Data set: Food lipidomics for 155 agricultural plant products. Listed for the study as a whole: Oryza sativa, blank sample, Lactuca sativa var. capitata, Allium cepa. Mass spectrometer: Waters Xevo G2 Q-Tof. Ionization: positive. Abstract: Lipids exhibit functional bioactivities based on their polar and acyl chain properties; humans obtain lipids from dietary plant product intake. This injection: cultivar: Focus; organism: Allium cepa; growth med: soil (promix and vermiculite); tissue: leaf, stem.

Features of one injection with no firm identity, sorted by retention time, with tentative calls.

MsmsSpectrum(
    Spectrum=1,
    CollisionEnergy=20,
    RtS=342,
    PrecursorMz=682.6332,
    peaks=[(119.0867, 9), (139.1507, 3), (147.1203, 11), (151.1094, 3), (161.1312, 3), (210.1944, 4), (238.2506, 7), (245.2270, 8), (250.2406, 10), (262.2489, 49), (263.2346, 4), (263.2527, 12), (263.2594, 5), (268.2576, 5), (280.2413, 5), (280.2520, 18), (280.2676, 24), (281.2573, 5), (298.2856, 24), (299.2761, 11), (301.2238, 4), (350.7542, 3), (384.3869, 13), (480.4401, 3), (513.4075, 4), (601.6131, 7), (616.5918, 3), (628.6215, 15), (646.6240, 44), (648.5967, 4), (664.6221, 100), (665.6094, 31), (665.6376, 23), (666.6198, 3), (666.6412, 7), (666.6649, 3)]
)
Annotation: Mass differences fit NH3 to 665.6094, H2O to 664.6221. The ion is C42H84NO5+.

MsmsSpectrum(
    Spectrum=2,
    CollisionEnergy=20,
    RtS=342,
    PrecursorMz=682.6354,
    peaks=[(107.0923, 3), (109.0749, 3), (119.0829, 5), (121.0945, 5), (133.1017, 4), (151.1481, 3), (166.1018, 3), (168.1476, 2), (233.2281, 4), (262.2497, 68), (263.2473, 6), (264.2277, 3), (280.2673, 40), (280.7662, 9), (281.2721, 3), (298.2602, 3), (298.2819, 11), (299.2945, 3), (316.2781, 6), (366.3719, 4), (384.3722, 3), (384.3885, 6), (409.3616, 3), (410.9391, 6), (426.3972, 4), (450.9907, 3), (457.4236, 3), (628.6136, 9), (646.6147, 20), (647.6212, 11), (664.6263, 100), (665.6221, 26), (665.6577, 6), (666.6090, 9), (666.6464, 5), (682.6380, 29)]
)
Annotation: Mass differences fit H2O to 664.6263, 2 H2O to 646.6147. The ion is C42H84NO5+. This scan alone may not settle the call.

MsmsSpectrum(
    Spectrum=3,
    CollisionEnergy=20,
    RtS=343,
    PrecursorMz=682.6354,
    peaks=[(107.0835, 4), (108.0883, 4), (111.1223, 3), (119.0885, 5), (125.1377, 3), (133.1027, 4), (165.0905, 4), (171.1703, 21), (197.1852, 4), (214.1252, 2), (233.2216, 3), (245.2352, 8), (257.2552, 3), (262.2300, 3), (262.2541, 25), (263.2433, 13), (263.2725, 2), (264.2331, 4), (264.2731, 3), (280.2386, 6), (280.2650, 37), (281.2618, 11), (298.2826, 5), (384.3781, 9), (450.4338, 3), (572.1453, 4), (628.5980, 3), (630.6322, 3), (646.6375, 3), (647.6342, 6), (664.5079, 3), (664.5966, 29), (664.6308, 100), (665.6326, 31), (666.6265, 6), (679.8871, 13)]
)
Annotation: Best ion formula, uncertain: C42H84NO5+.

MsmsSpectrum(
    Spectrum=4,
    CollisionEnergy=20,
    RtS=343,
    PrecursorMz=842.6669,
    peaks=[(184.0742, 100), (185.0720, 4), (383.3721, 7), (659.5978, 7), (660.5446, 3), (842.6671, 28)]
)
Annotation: Likely formula C48H92NO8P ([M+H]+, ion C48H93NO8P+). This scan alone may not settle the call.

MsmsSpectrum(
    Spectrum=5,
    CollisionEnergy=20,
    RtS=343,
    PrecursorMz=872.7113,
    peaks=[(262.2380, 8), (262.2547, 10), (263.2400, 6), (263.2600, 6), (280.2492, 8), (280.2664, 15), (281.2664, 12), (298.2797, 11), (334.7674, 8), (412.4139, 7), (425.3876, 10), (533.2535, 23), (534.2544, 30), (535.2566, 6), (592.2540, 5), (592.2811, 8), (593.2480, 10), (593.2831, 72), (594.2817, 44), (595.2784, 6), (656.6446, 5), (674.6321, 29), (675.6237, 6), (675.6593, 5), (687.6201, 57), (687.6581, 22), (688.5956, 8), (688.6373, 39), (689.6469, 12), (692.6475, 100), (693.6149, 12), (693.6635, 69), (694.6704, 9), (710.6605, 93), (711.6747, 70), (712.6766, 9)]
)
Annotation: Mass differences fit C6H10O5 to 710.6605, C6H12O6 to 692.6475. Likely formula C50H97NO10 ([M+H]+, ion C50H98NO10+). Class: Sphingolipids. This scan alone may not settle the call.

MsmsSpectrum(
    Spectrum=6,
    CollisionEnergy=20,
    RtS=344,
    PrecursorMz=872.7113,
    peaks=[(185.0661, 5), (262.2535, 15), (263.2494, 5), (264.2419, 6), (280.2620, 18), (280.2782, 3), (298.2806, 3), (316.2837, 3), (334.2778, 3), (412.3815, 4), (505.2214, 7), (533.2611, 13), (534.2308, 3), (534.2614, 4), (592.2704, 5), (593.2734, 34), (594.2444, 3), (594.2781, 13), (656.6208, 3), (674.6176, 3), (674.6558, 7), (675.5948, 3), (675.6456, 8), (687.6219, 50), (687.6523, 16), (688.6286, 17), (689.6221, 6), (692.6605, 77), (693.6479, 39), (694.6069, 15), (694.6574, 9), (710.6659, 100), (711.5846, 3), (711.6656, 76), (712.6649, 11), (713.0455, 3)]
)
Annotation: Likely formula C50H97NO10 ([M+H]+, ion C50H98NO10+). This scan alone may not settle the call.

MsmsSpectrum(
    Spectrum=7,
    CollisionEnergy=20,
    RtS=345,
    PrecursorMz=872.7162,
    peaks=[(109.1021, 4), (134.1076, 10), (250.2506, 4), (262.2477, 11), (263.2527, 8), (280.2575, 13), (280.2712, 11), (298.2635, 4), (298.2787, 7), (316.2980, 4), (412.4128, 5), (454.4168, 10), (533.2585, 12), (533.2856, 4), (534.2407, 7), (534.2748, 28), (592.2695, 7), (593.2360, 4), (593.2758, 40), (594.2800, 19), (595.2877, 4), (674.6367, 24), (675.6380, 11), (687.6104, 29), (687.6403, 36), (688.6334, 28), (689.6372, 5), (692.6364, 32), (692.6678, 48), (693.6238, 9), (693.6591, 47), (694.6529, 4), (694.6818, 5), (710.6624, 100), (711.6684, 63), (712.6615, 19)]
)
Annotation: Mass differences fit C6H10O5 to 710.6624. Likely formula C50H97NO10 ([M+H]+, ion C50H98NO10+).

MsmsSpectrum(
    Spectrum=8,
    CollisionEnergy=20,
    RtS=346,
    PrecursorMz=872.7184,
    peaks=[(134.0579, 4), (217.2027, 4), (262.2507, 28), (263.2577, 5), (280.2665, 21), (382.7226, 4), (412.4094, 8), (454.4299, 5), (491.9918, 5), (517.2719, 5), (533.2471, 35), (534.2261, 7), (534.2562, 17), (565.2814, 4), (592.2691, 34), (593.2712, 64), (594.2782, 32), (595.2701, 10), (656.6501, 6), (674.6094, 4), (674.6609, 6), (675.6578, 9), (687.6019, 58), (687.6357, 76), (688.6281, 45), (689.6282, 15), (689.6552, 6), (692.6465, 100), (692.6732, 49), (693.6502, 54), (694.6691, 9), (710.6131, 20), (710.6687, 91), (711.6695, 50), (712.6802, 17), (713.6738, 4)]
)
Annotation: Mass differences fit C6H10O5 to 710.6687. Likely formula C50H97NO10 ([M+H]+, ion C50H98NO10+). This scan alone may not settle the call.

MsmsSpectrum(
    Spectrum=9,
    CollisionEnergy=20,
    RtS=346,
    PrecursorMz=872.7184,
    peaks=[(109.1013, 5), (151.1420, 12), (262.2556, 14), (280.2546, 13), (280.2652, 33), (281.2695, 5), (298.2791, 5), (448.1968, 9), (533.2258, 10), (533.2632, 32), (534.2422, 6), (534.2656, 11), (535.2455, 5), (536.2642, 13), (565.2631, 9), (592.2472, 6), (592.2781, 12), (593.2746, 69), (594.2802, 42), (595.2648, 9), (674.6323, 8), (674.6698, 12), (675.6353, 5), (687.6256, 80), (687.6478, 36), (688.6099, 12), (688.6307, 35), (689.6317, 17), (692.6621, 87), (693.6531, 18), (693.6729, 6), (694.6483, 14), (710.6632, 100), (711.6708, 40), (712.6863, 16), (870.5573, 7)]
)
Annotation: Mass differences fit C6H10O5 to 710.6632. Likely formula C50H97NO10 ([M+H]+, ion C50H98NO10+).

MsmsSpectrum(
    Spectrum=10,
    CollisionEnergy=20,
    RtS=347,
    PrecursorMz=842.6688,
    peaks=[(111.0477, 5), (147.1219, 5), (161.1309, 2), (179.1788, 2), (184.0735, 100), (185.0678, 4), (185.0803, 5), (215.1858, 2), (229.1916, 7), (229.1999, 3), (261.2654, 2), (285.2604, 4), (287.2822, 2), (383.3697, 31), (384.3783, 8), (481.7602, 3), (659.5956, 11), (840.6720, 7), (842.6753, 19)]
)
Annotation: Likely formula C48H92NO8P ([M+H]+, ion C48H93NO8P+).

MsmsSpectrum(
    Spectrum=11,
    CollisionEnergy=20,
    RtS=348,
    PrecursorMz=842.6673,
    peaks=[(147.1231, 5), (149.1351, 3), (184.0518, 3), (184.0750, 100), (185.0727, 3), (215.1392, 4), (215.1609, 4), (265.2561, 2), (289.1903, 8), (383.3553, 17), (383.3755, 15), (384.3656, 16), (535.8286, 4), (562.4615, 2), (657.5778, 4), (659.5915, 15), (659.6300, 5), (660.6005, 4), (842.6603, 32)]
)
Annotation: Likely formula C48H92NO8P ([M+H]+, ion C48H93NO8P+). This scan alone may not settle the call.

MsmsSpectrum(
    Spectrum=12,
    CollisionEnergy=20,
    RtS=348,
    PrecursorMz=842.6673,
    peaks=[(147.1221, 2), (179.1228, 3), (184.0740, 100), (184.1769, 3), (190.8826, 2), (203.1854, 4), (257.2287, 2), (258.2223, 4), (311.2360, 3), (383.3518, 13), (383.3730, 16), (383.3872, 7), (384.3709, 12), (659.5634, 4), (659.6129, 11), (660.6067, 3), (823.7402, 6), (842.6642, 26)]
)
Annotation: Likely formula C48H92NO8P ([M+H]+, ion C48H93NO8P+). Class: Glycerophospholipids. This scan alone may not settle the call.

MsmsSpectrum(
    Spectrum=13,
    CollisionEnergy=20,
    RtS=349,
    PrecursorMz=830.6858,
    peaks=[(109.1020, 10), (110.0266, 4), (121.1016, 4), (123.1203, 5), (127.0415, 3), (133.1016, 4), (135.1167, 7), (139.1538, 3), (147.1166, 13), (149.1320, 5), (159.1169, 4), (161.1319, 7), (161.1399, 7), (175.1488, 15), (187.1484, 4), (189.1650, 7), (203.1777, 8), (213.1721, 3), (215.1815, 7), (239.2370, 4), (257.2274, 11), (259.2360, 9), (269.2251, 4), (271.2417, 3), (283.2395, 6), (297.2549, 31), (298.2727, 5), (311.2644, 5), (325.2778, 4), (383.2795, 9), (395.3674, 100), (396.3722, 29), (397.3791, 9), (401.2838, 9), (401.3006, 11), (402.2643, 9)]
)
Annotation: [M+NH4]+ of C51H88O7; a weak lead is 16:0-Glc-Stigmasterol, CCCCCCCCCCCCCCCC(=O)OCC1OC(OC2CCC3(C)C(=CCC4C3CCC3(C)C(C(C)C=CC(CC)C(C)C)CCC43)C2)C(O)C(O)C1O or something close to it.
Possible structures for C51H88O7 [M+NH4]+ (probability): 16:0-Glc-Stigmasterol, CCCCCCCCCCCCCCCC(=O)OCC1OC(OC2CCC3(C)C(=CCC4C3CCC3(C)C(C(C)C=CC(CC)C(C)C)CCC43)C2)C(O)C(O)C1O 66%; CCCCCCCCCCCCCCCCC(=O)OCC1OC(OC2CCC3(C)C(=CCC4C3CCC3(C)C(C(C)C=CC(C)C(C)C)CCC43)C2)C(O)C(O)C1O 8%; none of these 26%

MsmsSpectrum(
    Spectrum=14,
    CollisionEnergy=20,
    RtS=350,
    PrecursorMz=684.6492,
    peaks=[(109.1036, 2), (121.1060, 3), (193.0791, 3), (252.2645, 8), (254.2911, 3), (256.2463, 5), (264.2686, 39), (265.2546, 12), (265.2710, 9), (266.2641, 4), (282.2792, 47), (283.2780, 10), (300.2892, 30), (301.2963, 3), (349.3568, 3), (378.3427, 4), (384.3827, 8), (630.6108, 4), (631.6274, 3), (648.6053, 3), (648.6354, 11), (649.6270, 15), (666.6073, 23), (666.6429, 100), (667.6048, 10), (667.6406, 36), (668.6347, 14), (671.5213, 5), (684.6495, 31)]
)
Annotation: Mass differences fit H2O to 666.6429. Tentatively the lipid Cer 42:0;O4 (C42H85NO5, [M+H]+). This scan alone may not settle the call.

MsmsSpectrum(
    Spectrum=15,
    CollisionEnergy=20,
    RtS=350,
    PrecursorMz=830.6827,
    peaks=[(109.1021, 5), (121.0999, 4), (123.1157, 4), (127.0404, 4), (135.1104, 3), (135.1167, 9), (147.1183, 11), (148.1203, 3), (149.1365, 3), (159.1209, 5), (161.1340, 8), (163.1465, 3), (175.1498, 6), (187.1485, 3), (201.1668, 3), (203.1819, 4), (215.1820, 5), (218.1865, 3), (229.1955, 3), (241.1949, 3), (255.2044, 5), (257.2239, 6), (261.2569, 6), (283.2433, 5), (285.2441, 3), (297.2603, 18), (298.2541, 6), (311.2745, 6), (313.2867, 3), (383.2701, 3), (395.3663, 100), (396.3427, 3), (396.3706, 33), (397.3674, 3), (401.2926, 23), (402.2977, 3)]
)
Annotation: The ion is C51H92NO7+. Class: Steroids and steroid derivatives. This scan alone may not settle the call.

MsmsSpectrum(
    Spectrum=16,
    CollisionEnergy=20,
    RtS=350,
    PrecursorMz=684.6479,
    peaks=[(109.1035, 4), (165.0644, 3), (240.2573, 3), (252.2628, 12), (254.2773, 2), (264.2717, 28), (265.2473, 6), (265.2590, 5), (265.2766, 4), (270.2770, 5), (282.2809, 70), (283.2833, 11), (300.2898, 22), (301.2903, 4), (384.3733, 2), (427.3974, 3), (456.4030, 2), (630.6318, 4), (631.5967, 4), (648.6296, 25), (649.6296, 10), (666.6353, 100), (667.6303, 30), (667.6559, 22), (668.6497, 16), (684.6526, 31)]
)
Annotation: Mass differences fit H2O to 666.6353, 2 H2O to 648.6296. Tentatively the lipid Cer 42:0;O4 (C42H85NO5, [M+H]+). This scan alone may not settle the call.
